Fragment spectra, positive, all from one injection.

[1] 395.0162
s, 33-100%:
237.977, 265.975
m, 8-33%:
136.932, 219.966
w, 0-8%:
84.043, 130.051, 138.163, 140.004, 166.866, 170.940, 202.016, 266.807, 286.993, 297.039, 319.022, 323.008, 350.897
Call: Likely inorganic or metal-containing ion. Confidence 0.80. tR 2.5 min.

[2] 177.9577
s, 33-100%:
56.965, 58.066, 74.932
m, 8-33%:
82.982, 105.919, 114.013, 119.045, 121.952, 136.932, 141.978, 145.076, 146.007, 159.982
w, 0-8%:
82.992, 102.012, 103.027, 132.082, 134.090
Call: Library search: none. No confident formula. tR 3.4 min.

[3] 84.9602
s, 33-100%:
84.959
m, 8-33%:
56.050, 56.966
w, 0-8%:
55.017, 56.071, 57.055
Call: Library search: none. No confident formula. Mass differences fit CO to 56.966. tR 2.6 min.

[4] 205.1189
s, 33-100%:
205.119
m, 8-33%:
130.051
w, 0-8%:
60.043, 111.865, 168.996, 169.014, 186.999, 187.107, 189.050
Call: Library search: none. No confident formula. Mass differences fit H2O to 187.107. tR 2.5 min.

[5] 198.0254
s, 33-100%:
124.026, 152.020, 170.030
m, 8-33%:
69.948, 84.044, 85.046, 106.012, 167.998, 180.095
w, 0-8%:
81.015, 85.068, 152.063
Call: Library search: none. Candidate ion formulas, none certain: C5H12NO3S2+ 0.73. If right, neutral C5H11NO3S2, [M+H]+. If C5H12NO3S2+: peaks explained: 170.030 C4H12NO2S2+, 152.020 C4H10NOS2+, 124.026 C3H10NS2+, 84.044 C4H6NO+. Mass differences fit CO to 170.030, CH2O2 to 152.020. tR 2.5 min.

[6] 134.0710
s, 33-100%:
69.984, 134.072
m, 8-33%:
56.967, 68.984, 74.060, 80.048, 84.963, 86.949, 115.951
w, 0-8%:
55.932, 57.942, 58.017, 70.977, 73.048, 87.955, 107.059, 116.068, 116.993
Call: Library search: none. No confident formula. Mass differences fit HCN to 107.059. tR 3.2 min.

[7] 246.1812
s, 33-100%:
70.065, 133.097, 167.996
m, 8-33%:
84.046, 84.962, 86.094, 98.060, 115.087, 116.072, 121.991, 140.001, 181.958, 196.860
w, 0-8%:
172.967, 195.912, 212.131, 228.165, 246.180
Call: Likely formula C11H23N3O3 ([M+H]+, ion C11H24N3O3+). Likely class: Carboxylic acids and derivatives. Confidence 0.78. tR 2.6 min.
Peak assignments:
- 246.180: C11H24N3O3+ precursor
- 133.097: C5H13N2O2+
- 116.072: C5H10NO2+
- 115.087: C5H11N2O+
- 98.060: C5H8NO+
- 70.065: C4H8N+

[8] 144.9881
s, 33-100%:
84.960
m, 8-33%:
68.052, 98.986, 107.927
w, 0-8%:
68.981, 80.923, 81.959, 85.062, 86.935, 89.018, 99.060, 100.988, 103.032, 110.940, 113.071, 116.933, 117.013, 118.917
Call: Likely inorganic or metal-containing ion. Confidence 0.80. tR 3.7 min.

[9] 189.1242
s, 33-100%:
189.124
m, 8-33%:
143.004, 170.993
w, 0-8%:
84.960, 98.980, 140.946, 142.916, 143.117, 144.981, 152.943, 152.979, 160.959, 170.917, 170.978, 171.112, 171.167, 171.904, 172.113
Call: Ion formula C8H17N2O3+; adduct and structure open. A better scan would help confirm this. tR 2.6 min.

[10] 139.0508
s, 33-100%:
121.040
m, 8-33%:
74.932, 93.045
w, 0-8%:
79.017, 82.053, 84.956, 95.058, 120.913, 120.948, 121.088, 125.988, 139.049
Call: [M+H]+ of C6H6N2O2; probably Urocanic acid, O=C(O)C=Cc1cnc[nH]1 or a near isomer. Likely class: Azoles. Confidence 0.73. tR 3.1 min.
Peak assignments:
- 139.049: C6H7N2O2+ precursor
- 121.040: C6H5N2O+ loss of H2O
- 93.045: C5H5N2+ loss of CH2O2
Possible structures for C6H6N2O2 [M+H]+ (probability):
- Urocanic acid, O=C(O)C=Cc1cnc[nH]1, p=39%
- not listed, p=61%

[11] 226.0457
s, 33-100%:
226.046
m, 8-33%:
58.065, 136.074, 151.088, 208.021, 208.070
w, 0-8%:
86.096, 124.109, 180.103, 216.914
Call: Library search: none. No confident formula. tR 2.8 min.

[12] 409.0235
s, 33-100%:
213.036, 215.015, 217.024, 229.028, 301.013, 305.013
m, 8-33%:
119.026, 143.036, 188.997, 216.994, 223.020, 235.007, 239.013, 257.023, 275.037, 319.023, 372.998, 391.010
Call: Likely iron adduct ion: FeC16H17O9+. Confidence 0.76. tR 2.4 min.

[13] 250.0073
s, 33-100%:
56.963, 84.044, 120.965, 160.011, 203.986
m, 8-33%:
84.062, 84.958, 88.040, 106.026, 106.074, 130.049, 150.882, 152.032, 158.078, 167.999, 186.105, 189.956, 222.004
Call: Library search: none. No confident formula. Mass differences fit C5H7NO3 to 120.965. tR 2.6 min.

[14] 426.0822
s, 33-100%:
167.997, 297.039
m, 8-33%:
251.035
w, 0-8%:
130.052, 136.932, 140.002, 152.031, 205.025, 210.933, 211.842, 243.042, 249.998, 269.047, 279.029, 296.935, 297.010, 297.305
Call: Likely metal adduct ion. Confidence 0.55. tR 2.5 min.

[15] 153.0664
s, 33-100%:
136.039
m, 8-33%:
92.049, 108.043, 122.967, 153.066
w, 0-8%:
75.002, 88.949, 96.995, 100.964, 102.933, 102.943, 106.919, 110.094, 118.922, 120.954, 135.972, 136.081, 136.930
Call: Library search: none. Candidate ion formulas, none certain: C7H9N2O2+ 0.97. If right, neutral C7H8N2O2, [M+H]+. If C7H9N2O2+: fragments: 136.039 C7H6NO2+, 108.043 C6H6NO+, 92.049 C6H6N+. Mass differences fit NH3 to 136.039. tR 3.5 min.

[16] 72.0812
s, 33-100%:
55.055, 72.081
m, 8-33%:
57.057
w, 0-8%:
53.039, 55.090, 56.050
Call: Ion formula C4H10N+; adduct and structure open. Confidence 1.00. tR 1.7 min.
Peak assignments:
- 72.081: C4H10N+ precursor
- 56.050: C3H6N+ loss of CH4
- 55.055: C4H7+ loss of NH3

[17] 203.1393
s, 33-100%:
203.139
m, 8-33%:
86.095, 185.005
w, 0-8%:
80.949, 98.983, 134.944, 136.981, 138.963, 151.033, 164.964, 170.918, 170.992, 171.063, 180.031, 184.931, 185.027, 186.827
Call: Best ion formula, uncertain: C9H19N2O3+. This ion alone may not settle the call. tR 3.2 min.

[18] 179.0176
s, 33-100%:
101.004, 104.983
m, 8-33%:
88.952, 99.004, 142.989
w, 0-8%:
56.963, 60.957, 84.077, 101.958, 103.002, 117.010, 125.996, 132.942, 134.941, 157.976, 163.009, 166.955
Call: [2M+Na]+ of C2H6OS, probably Dimethyl sulfoxide, C[S+](C)[O-]. This ion alone may not settle the call. Confidence 0.84. tR 2.1 min.
Peak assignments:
- 104.983: C3H5S2+ loss of CH7NaO2
- 101.004: C2H6NaOS+ loss of C2H6OS

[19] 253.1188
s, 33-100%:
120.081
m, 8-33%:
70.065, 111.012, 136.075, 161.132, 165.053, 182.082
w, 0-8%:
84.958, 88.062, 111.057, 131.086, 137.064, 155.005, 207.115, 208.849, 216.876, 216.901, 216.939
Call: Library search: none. Candidate ion formulas, none certain: C12H17N2O4+ 0.43. tR 3.7 min.

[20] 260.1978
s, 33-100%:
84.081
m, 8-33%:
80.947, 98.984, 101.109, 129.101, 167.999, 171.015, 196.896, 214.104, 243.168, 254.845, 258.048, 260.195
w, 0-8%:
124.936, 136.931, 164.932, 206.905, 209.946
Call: Tentatively H-Lys-Leu-OH, CC(C)CC(NC(=O)C(N)CCCCN)C(=O)O or a related isomer (C12H25N3O3, [M+H]+). Likely class: Carboxylic acids and derivatives. Confidence 0.64. tR 2.7 min.
Peak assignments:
- 260.195: C12H26N3O3+ precursor
- 129.101: C6H13N2O+
- 84.081: C5H10N+
Possible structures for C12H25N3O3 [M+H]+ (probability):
- H-Lys-Leu-OH, CC(C)CC(NC(=O)C(N)CCCCN)C(=O)O, p=34%
- not listed, p=66%

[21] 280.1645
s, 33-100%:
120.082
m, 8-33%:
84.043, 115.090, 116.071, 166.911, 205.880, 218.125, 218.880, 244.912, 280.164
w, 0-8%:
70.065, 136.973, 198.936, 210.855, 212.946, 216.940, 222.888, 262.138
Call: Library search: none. No confident formula. tR 3.4 min.

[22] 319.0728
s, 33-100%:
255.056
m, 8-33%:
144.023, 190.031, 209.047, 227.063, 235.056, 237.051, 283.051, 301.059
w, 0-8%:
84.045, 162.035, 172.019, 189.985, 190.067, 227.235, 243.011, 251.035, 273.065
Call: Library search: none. Candidate ion formulas, none certain: C13H16N2NaO4S+ 0.08. Mass differences fit 2 H2O to 283.051, CH2O2 + H2O to 255.056, C5H7NO3 to 190.031. tR 2.5 min.

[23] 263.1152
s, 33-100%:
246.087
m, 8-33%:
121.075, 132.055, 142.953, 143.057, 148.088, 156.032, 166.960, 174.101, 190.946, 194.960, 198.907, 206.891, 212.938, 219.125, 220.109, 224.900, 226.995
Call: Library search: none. Candidate ion formulas, none certain: C12H15N4O3+ 0.83; C15H16N2NaO+ 0.09. If right, neutral C12H14N4O3, [M+H]+. If C12H15N4O3+: peaks explained: 246.087 C12H12N3O3+, 220.109 C11H14N3O2+, 219.125 C11H15N4O+, 174.101 C10H12N3+, 148.088 C8H10N3+, 143.057 C4H7N4O2+, 132.055 C7H6N3+. Mass differences fit NH3 to 246.087, HNCO to 220.109, CO2 to 219.125. tR 3.2 min.

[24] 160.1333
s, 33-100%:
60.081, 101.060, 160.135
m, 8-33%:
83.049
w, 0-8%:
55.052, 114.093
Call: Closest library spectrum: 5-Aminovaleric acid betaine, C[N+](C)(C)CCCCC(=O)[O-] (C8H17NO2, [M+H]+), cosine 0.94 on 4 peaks; too weak to name it. Candidate ion formulas, none certain: C8H18NO2+ 0.57. If C8H18NO2+: fragment formulas: 101.060 C5H9O2+, 83.049 C5H7O+, 60.081 C3H10N+. Mass differences fit C3H9N to 101.060. tR 1.7 min.

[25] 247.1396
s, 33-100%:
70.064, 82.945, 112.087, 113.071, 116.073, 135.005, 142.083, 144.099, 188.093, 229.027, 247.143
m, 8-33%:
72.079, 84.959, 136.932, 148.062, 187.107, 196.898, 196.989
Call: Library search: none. No confident formula. tR 2.2 min.

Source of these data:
Organism or sample type: Mus musculus
Acquired on: 6545 Q-TOF LC/MS
Treatment: untreated
Latitude and longitude as deposited: 40.00 N, 83.02 W
Extract: chloroform-methanol-water (1:3:1)
Health: healthy
Material: bronchoalveolar lavage fluid
Data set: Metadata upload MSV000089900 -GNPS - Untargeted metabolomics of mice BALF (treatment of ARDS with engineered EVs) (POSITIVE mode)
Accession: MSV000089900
